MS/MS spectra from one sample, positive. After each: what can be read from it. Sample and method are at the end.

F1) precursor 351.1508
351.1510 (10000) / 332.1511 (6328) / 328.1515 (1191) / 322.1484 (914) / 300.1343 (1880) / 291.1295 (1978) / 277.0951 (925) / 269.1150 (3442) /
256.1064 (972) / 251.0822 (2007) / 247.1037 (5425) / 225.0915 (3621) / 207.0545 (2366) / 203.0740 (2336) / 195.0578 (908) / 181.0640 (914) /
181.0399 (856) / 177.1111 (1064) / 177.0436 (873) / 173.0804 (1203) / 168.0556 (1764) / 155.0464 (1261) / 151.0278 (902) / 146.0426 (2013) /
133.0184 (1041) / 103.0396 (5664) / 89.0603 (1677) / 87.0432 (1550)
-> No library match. No confident formula. Precursor loses C2H4O2 to 291.1295. Fragments with one fitting formula: 103.0396 C4H7O3+, 89.0603 C4H9O2+. Possible markers: 89.0603 (polyethylene glycol unit). RT = 2.4 min

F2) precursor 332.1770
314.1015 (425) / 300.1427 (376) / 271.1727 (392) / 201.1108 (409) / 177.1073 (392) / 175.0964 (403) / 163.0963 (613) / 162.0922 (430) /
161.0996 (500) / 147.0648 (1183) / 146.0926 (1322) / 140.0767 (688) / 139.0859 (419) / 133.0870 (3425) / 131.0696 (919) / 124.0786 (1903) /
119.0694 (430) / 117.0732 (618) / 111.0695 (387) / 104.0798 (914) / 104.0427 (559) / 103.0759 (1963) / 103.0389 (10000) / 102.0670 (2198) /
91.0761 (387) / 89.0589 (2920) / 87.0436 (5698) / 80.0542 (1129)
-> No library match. No confident formula. Fragments with one fitting formula: 146.0926 C5H12N3O2+, 103.0389 C4H7O3+, 87.0436 C4H7O2+. RT = 2.4 min

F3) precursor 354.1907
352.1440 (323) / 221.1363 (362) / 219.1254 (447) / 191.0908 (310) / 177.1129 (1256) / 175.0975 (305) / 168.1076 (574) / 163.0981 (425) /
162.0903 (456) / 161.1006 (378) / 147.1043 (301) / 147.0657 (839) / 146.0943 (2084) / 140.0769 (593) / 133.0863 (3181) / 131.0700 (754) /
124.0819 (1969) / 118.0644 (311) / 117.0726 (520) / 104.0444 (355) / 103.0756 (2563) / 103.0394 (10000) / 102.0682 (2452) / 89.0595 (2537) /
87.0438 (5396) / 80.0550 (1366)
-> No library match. Formula candidates: C18H28NO6+, score 0.12. Fragments with one fitting formula: 103.0394 C4H7O3+, 89.0595 C4H9O2+, 87.0438 C4H7O2+. Possible markers: 89.0595 (polyethylene glycol unit). RT = 2.5 min

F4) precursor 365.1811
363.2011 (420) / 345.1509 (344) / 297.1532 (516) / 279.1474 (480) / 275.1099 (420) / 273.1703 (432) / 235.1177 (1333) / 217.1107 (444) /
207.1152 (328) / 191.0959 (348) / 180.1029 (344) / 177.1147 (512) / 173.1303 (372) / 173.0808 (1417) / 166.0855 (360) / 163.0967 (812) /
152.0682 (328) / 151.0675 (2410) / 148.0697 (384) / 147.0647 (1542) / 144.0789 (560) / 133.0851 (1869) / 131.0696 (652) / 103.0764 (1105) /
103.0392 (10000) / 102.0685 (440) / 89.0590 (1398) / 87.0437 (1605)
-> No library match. No confident formula. Fragments with one fitting formula: 103.0764 C5H11O2+, 103.0392 C4H7O3+, 89.0590 C4H9O2+, 87.0437 C4H7O2+. RT = 2.5 min

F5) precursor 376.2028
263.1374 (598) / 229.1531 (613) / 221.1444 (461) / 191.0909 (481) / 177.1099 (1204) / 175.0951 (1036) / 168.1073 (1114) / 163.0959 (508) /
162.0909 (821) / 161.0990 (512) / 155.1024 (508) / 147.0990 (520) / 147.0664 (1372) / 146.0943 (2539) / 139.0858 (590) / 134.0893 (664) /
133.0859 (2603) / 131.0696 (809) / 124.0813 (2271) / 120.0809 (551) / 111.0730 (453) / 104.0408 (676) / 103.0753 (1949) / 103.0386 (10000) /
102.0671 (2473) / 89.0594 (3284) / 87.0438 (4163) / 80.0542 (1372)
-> Probably not a sample metabolite as such: magnesium adduct ion, MgC13H33N2O7Na+. Confidence 0.59. RT = 2.5 min

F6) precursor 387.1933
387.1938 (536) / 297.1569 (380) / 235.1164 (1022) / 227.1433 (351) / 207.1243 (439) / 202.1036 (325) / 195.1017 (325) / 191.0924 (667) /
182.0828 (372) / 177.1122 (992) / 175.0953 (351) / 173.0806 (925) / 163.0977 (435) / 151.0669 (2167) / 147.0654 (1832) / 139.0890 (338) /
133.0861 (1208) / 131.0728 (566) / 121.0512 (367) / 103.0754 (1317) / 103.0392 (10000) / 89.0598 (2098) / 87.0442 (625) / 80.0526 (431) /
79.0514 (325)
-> Probably not a sample metabolite as such: magnesium adduct ion, MgC17H33NO5S+. Confidence 0.57. RT = 2.5 min

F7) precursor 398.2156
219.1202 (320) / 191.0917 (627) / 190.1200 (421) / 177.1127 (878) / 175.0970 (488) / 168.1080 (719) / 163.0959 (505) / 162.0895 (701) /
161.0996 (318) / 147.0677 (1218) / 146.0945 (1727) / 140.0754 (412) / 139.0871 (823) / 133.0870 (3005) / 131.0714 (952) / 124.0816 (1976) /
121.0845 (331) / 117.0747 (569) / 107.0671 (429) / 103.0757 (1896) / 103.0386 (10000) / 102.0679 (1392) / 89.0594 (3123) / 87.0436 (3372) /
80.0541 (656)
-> Probably not a sample metabolite as such: magnesium adduct ion, MgC16H37NO6Cl+. Confidence 0.57. RT = 2.5 min

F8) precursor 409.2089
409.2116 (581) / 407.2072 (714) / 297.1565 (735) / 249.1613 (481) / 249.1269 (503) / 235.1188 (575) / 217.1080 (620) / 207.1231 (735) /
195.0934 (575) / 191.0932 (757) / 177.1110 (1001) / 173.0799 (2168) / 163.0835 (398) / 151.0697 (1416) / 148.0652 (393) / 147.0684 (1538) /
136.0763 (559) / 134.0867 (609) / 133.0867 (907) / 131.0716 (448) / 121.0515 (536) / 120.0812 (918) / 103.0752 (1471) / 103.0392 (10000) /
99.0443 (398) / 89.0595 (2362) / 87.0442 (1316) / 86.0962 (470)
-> Ion formula probably C18H33O10+. Confidence 0.81. RT = 2.5 min.
Assigned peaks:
- m/z 87.0442 C4H7O2+
- m/z 89.0595 C4H9O2+
- m/z 103.0392 C4H7O3+
- m/z 103.0752 C5H11O2+
- m/z 131.0716 C6H11O3+
- m/z 133.0867 C6H13O3+
- m/z 191.0932 C8H15O5+
- m/z 207.1231 C9H19O5+
- m/z 217.1080 C10H17O5+
- m/z 235.1188 C10H19O6+
- m/z 297.1565 C12H25O8+
- m/z 409.2116 precursor

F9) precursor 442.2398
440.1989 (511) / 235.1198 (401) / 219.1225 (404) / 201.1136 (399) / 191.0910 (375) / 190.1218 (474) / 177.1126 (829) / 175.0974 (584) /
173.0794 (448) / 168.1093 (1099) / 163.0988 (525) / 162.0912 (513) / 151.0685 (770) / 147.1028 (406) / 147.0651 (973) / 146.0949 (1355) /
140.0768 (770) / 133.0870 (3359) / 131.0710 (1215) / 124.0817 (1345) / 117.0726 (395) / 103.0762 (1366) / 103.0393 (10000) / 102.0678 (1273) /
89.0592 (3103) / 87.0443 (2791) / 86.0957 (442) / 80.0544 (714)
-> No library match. No confident formula. Fragments with one fitting formula: 133.0870 C6H13O3+, 131.0710 C6H11O3+, 103.0762 C5H11O2+, 103.0393 C4H7O3+, 89.0592 C4H9O2+, 87.0443 C4H7O2+. Possible markers: 133.0870 (polyethylene glycol unit), 89.0592 (polyethylene glycol unit). RT = 2.6 min

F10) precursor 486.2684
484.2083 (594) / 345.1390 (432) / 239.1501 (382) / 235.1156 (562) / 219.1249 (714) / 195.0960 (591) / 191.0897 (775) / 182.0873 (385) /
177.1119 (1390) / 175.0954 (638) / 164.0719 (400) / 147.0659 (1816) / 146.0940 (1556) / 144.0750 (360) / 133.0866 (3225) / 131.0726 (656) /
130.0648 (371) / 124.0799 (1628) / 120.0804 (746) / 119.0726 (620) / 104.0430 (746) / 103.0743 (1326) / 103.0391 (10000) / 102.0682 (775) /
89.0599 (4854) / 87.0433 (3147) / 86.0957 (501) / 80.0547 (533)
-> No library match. No confident formula. Fragments with one fitting formula: 133.0866 C6H13O3+, 120.0804 C8H10N+, 103.0391 C4H7O3+, 89.0599 C4H9O2+, 86.0957 C5H12N+. Possible markers: 133.0866 (polyethylene glycol unit), 89.0599 (polyethylene glycol unit). RT = 2.6 min

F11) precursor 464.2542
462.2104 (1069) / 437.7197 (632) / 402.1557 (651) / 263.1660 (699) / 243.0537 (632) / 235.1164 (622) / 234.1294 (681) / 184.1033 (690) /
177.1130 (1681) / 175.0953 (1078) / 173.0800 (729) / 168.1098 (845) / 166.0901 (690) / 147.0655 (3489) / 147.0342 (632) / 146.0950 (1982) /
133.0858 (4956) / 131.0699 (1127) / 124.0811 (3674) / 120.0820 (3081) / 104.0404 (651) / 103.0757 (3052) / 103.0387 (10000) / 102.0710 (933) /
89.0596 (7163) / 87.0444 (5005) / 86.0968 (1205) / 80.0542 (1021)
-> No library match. No confident formula. Fragments with one fitting formula: 120.0820 C8H10N+, 103.0387 C4H7O3+, 89.0596 C4H9O2+, 87.0444 C4H7O2+, 86.0968 C5H12N+. Possible markers: 120.0820 (phenylalanine immonium), 89.0596 (polyethylene glycol unit). RT = 2.6 min

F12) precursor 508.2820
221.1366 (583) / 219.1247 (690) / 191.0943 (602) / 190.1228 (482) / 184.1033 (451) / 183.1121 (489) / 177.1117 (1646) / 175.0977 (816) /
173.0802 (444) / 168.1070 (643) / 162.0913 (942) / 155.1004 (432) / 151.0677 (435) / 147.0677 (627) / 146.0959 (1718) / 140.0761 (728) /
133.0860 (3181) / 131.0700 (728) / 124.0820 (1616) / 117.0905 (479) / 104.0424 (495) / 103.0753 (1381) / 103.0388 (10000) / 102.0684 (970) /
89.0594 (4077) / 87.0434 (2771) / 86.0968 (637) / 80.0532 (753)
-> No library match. No confident formula. Fragments with one fitting formula: 103.0388 C4H7O3+, 89.0594 C4H9O2+, 87.0434 C4H7O2+, 86.0968 C5H12N+. Possible markers: 89.0594 (polyethylene glycol unit). RT = 2.6 min

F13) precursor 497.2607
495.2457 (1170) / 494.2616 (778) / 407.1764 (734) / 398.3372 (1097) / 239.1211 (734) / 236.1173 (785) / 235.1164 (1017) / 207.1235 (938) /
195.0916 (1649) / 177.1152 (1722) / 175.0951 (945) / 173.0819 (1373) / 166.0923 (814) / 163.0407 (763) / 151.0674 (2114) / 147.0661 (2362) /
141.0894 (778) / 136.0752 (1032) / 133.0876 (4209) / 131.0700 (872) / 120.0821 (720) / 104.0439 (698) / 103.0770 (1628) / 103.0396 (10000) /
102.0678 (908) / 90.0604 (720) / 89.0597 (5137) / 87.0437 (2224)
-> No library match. No confident formula. Fragments with one fitting formula: 120.0821 C8H10N+, 103.0396 C4H7O3+, 89.0597 C4H9O2+, 87.0437 C4H7O2+. Possible markers: 89.0597 (polyethylene glycol unit). RT = 2.6 min

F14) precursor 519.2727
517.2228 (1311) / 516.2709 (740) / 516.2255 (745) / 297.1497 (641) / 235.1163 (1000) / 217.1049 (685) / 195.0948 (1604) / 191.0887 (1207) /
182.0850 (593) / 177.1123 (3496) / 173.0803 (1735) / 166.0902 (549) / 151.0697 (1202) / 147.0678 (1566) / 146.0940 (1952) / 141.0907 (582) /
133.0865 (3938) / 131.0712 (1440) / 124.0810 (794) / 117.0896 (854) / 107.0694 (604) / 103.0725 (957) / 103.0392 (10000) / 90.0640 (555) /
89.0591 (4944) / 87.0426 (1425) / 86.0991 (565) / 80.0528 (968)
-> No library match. No confident formula. Fragments with one fitting formula: 131.0712 C6H11O3+, 103.0392 C4H7O3+, 89.0591 C4H9O2+. Possible markers: 89.0591 (polyethylene glycol unit). RT = 2.6 min

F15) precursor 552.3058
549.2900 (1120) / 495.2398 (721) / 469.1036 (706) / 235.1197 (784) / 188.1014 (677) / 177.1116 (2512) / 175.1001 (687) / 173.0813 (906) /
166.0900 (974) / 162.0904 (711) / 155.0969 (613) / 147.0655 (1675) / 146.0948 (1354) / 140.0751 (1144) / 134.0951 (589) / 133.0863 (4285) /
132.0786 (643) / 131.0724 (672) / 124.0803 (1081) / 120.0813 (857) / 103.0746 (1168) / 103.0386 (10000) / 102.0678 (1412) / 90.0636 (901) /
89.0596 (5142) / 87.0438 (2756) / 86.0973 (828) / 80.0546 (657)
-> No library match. No confident formula. Fragments with one fitting formula: 120.0813 C8H10N+, 103.0386 C4H7O3+, 89.0596 C4H9O2+, 87.0438 C4H7O2+, 86.0973 C5H12N+. Possible markers: 89.0596 (polyethylene glycol unit). RT = 2.7 min

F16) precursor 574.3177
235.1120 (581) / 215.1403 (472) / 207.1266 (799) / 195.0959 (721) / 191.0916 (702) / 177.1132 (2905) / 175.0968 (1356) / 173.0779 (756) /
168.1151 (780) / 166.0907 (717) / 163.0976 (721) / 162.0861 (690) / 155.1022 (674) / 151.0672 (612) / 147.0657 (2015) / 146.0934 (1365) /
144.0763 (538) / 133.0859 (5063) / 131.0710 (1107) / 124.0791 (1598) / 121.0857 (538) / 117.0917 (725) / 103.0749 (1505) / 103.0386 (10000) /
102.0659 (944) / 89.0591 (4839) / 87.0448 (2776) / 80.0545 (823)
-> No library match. No confident formula. Fragments with one fitting formula: 144.0763 C5H10N3O2+, 131.0710 C6H11O3+, 121.0857 C5H13O3+, 117.0917 C6H13O2+, 103.0386 C4H7O3+, 102.0659 C3H8N3O+, 89.0591 C4H9O2+, 87.0448 C4H7O2+. Possible markers: 89.0591 (polyethylene glycol unit). RT = 2.7 min

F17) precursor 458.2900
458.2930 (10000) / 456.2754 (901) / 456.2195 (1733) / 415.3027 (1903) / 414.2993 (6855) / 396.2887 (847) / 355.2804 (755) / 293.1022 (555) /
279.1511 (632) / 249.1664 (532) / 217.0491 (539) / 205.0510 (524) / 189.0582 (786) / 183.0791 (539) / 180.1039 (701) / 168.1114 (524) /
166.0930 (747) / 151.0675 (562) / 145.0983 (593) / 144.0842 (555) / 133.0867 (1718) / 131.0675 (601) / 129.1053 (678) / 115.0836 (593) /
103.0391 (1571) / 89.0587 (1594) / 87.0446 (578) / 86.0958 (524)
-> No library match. No confident formula. Precursor loses CO2 to 414.2993. Fragments with one fitting formula: 133.0867 C6H13O3+, 103.0391 C4H7O3+, 87.0446 C4H7O2+, 86.0958 C5H12N+. Possible markers: 133.0867 (polyethylene glycol unit). RT = 2.7 min

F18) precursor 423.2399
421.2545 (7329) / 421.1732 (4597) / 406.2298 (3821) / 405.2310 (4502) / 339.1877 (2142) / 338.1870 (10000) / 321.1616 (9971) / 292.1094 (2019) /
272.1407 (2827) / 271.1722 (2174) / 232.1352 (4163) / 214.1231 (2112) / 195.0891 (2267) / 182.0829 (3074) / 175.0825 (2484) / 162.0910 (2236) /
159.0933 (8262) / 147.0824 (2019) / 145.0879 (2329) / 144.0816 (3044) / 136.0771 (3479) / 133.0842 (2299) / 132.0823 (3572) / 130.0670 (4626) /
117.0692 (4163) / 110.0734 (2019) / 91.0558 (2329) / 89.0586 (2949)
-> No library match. No confident formula. Precursor loses H2O to 405.2310. Fragments with one fitting formula: 144.0816 C10H10N+, 136.0771 C8H10NO+. Possible markers: 136.0771 (tyrosine immonium). RT = 2.7 min

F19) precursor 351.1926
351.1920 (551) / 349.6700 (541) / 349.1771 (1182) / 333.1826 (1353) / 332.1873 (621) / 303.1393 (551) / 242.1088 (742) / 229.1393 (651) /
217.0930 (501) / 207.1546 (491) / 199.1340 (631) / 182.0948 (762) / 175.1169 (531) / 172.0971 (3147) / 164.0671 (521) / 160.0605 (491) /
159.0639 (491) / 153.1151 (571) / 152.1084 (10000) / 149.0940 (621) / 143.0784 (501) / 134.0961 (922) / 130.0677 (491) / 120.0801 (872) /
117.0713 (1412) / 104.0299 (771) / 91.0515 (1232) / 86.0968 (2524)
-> Ion formula probably C18H27N2O5+. Confidence 0.58. RT = 2.7 min.
Assigned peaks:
- m/z 86.0968 C5H12N+
- m/z 91.0515 C2H7N2O2+
- m/z 117.0713 C9H9+
- m/z 134.0961 C9H12N+
- m/z 152.1084 C9H14NO+
- m/z 160.0605 C6H10NO4+
- m/z 172.0971 C8H14NO3+
- m/z 199.1340 C11H19O3+
- m/z 333.1826 C18H25N2O4+ (loss of H2O)
- m/z 351.1920 precursor

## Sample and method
Source: Homo sapiens
MS platform: maXis
Material: feces (swab extract)
Extract: 90% ethanol
Project: AMG 500 09202016
Accession: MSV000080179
